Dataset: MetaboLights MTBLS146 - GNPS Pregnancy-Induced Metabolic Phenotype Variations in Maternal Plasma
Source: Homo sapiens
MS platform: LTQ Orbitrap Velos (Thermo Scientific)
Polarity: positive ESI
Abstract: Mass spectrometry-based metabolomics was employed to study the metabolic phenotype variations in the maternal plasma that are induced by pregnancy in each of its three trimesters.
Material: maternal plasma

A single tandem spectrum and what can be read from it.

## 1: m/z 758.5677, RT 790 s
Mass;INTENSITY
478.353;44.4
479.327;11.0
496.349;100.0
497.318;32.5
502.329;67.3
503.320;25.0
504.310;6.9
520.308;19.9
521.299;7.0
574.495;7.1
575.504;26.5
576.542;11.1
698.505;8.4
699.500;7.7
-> Tentative composition C42H81NO8P+. A better scan would help confirm this. Estimated probability 0.76.
Annotated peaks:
699.500 C39H72O8P+ (C3H9N lost)
575.504 C37H67O4+
520.308 C25H47NO8P+
504.310 C25H47NO7P+
502.329 C26H49NO6P+
478.353 C28H48NO5+
